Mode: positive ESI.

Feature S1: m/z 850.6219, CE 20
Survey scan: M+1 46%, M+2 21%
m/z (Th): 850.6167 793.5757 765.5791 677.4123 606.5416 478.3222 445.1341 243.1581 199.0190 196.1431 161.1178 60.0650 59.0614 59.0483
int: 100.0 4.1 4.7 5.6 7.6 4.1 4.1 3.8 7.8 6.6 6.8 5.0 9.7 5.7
Fragments with one fitting formula: 59.0614 C2H7N2+, 59.0483 C3H7O+. No confident formula. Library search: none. Eluted at 11.7 min.

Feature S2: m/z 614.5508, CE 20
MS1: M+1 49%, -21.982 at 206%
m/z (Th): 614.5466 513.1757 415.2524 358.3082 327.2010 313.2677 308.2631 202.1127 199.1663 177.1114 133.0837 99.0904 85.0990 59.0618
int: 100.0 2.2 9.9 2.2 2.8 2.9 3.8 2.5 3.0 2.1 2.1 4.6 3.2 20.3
Fragments with one fitting formula: 99.0904 C5H11N2+, 59.0618 C2H7N2+. No confident formula. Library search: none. Eluted at 11.6 min.

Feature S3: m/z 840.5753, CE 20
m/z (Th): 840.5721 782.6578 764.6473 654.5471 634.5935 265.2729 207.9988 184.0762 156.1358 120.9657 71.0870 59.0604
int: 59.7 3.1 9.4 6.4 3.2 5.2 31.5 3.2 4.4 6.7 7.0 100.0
Fragments with one fitting formula: 71.0870 C5H11+, 59.0604 C2H7N2+. No confident formula. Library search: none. The spectrum may be mixed. Eluted at 11.6 min.

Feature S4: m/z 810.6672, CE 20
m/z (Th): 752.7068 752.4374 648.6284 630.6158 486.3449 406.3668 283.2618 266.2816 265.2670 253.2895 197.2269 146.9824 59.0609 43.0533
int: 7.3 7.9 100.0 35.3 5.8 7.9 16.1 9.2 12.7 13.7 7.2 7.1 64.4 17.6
Fragments with one fitting formula: 59.0609 C2H7N2+, 43.0533 C3H7+. No confident formula. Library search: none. Eluted at 11.8 min.

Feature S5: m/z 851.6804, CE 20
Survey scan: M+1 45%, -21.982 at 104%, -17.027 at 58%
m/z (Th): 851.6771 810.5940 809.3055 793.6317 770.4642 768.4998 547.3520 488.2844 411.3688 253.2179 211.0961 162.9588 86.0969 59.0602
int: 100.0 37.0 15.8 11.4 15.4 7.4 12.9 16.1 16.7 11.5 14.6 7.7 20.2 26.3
Fragments with one fitting formula: 86.0969 C5H12N+, 59.0602 C2H7N2+. No confident formula. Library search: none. Eluted at 11.6 min.

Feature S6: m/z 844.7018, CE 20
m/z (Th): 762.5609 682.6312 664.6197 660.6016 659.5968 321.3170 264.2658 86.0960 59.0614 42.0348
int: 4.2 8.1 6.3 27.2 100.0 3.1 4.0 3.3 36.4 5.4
Fragments with one fitting formula: 59.0614 C2H7N2+, 42.0348 C2H4N+. No confident formula. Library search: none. Eluted at 11.7 min.

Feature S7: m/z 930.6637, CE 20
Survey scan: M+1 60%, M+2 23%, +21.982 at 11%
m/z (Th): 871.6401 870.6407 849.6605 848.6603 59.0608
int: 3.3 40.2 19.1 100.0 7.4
Mass differences fit C2H4O2 to 870.6407. Fragments with one fitting formula: 59.0608 C2H7N2+. No confident formula. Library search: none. Eluted at 11.9 min.

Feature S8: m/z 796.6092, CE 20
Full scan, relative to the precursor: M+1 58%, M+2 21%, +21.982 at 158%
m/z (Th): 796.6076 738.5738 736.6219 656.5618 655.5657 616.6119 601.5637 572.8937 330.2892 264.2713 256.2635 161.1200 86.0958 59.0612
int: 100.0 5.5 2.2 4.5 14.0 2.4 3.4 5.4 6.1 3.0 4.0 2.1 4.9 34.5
Fragments with one fitting formula: 86.0958 C5H12N+, 59.0612 C2H7N2+. No confident formula. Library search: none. Eluted at 11.7 min.

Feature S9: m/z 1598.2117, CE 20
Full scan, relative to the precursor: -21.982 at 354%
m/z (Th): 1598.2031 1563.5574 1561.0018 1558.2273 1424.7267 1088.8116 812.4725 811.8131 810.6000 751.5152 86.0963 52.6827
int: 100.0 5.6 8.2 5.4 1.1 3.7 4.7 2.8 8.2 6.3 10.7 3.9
Best ion formula, uncertain: C88H172N2NaO16P2+. Another ion of the same compound would help confirm this. Eluted at 11.6 min.

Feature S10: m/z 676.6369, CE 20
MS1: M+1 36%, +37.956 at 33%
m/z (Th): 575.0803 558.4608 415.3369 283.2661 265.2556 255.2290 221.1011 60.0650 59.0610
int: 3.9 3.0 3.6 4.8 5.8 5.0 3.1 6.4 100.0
Fragments with one fitting formula: 59.0610 C2H7N2+. Ranked ion formulas (unconfirmed): C42H82N3O3+ (score 0.39, explains 51%). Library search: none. Eluted at 11.6 min.

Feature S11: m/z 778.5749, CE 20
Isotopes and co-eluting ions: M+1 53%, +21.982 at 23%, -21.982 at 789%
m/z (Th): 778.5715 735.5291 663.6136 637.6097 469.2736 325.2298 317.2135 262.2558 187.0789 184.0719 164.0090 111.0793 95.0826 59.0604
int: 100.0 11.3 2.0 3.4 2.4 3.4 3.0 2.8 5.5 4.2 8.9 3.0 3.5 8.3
assignment: [C43H82NNaO7P+ precursor] [C41H77NaO7P+ loss of C2H5N] - - - - - - - - - - - -
Likely the lipid PE O-38:3 (C43H82NO7P, [M+Na]+). Another ion of the same compound would help confirm this. Eluted at 11.9 min.

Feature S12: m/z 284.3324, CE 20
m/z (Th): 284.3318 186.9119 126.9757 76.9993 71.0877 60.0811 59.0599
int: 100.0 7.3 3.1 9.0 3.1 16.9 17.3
Best ion formula, uncertain: C19H42N+. Eluted at 11.8 min.

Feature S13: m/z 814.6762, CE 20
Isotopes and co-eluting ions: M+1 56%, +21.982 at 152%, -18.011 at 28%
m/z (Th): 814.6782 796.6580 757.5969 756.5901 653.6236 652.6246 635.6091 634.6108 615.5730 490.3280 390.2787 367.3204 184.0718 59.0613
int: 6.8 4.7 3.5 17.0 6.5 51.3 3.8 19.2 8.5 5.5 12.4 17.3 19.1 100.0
assignment: [C47H92NO9+ precursor] [C47H90NO8+ loss of H2O] - [C43H82NO9+ loss of C4H10] [C45H81O2+] [C41H82NO4+] - [C41H80NO3+] - - [C27H36NO+] [C23H43O3+] - -
Best ion formula, uncertain: C47H92NO9+. Another ion of the same compound would help confirm this. Eluted at 11.9 min.

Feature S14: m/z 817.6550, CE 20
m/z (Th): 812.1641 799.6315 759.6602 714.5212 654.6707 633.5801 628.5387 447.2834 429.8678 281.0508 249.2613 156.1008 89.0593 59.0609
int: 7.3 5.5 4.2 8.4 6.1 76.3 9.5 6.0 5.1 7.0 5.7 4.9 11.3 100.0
Fragments with one fitting formula: 89.0593 C4H9O2+, 59.0609 C2H7N2+. No confident formula. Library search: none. Eluted at 11.8 min.

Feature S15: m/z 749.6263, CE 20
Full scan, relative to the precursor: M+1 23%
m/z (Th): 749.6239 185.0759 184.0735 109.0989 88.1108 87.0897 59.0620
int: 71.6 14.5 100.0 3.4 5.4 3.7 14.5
assignment: [C41H86N2O7P+ precursor] - - - [C5H14N+] - [C2H7N2+]
Likely the lipid SM 36:0;O3 (C41H85N2O7P, [M+H]+). Eluted at 11.9 min.

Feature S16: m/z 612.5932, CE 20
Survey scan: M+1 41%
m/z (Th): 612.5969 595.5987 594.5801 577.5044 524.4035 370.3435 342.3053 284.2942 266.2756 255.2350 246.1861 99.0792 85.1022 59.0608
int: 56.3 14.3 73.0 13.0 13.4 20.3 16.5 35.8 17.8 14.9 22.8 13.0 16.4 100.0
Mass differences fit H2O to 594.5801. Fragments with one fitting formula: 85.1022 C6H13+, 59.0608 C2H7N2+. No confident formula. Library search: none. Eluted at 11.6 min.

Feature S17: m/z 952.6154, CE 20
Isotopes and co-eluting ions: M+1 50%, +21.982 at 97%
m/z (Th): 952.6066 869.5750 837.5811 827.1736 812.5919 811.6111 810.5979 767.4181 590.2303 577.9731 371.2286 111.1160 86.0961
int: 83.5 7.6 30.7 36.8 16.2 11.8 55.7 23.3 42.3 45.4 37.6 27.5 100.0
Fragments with one fitting formula: 111.1160 C8H15+, 86.0961 C5H12N+. No confident formula. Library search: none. Eluted at 11.6 min.

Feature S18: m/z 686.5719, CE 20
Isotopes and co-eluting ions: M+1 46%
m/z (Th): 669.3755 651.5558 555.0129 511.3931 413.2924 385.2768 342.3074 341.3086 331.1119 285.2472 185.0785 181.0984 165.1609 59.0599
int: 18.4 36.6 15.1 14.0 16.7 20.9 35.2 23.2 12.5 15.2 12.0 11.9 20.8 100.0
Best ion formula, uncertain: C43H76NO5+. Some main peaks are unassigned, so the spectrum may be mixed. Eluted at 11.9 min.

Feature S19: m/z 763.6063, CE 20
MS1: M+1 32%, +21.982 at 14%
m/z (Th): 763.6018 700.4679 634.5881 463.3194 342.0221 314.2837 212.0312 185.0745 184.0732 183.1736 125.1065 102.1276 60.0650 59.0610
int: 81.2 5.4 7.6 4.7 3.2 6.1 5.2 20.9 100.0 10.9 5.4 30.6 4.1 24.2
Likely the lipid PC 34:0 (C42H84NO8P, [M+H]+). The selected precursor is its M+1 isotope peak. Eluted at 11.6 min.

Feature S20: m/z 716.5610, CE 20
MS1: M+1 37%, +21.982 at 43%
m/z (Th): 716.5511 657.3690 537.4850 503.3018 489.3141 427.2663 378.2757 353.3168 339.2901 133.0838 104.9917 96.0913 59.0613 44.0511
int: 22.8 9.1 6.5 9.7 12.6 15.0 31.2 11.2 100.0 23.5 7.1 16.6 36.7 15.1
assignment: [C40H79NO7P+ precursor] - - - - - - [C26H41+] [C21H39O3+] - - - - [C2H6N+]
Best ion formula, uncertain: C40H79NO7P+. Eluted at 11.7 min.

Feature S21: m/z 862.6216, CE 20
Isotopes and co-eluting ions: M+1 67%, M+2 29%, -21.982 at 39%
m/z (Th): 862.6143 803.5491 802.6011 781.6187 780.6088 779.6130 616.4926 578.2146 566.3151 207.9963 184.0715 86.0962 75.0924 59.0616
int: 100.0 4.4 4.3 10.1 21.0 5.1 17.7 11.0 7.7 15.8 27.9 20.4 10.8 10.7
Mass differences fit C3H9N to 803.5491, C2H4O2 to 802.6011. Fragments with one fitting formula: 86.0962 C5H12N+, 75.0924 C3H11N2+, 59.0616 C2H7N2+. No confident formula. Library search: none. Eluted at 11.5 min.

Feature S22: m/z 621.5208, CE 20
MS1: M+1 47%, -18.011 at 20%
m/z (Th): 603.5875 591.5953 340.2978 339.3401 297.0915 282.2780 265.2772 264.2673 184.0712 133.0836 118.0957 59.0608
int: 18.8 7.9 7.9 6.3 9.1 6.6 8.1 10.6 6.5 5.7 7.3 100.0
Fragments with one fitting formula: 118.0957 C4H12N3O+, 59.0608 C2H7N2+. No confident formula. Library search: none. Eluted at 11.8 min.

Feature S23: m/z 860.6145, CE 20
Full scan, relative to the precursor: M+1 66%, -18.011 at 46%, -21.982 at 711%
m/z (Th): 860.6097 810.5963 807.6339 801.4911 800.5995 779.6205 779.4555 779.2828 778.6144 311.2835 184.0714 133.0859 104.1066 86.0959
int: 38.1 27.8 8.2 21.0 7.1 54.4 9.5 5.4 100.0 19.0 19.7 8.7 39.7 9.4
Fragments with one fitting formula: 104.1066 C5H14NO+, 86.0959 C5H12N+. No confident formula. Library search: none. Eluted at 11.5 min.

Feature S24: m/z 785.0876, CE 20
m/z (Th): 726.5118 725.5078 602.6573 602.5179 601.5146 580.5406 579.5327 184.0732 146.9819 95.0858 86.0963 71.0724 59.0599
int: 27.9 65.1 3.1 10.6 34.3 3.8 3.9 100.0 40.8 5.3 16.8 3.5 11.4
Fragments with one fitting formula: 86.0963 C5H12N+, 59.0599 C2H7N2+. No confident formula. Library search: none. The spectrum may be mixed. Eluted at 11.5 min.

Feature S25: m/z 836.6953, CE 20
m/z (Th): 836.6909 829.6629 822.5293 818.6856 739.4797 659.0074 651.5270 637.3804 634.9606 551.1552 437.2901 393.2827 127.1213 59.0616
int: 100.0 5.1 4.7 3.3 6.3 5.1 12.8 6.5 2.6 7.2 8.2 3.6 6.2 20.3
Fragments with one fitting formula: 127.1213 C7H15N2+, 59.0616 C2H7N2+. No confident formula. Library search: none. The spectrum may be mixed. Eluted at 11.8 min.

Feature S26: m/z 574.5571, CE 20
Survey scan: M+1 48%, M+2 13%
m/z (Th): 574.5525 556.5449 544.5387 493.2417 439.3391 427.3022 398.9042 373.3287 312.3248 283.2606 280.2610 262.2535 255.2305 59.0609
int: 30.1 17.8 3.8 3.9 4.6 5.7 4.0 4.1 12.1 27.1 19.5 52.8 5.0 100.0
assignment: [C38H72NO2+ precursor] [C38H70NO+ loss of H2O] - - - - - - [C20H42NO+] [C18H35O2+] [C18H34NO+] [C18H32N+] [C16H31O2+] -
Best ion formula, uncertain: C38H72NO2+. Eluted at 11.6 min.

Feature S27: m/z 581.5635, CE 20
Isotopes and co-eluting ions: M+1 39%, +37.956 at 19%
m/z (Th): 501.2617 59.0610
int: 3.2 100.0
Fragments with one fitting formula: 59.0610 C2H7N2+. Ranked ion formulas (unconfirmed): C36H73N2O3+ (score 0.89, explains 76%). If right, neutral C36H72N2O3, [M+H]+. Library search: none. Eluted at 11.9 min.

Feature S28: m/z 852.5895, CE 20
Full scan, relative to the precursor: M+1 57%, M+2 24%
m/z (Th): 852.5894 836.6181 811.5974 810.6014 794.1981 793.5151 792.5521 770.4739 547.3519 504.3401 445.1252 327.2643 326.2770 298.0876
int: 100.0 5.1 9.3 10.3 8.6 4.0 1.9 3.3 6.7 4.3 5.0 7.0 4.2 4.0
Best ion formula, uncertain: C46H88KNO8P+. Another ion of the same compound would help confirm this. Eluted at 11.6 min.

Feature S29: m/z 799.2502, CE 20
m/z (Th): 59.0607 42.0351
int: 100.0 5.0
Fragments with one fitting formula: 59.0607 C2H7N2+, 42.0351 C2H4N+. No confident formula. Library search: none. The spectrum may be mixed. Eluted at 11.6 min.

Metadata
Source given for the study: Mesocricetus auratus
Acquired on: Agilent 6545 QTOF
Run details: chromatography: Reversed phase; Agilent InfinityLab Poroshell 120 EC-C18 (100 x 3mm,2.7um); material: Brain
Study: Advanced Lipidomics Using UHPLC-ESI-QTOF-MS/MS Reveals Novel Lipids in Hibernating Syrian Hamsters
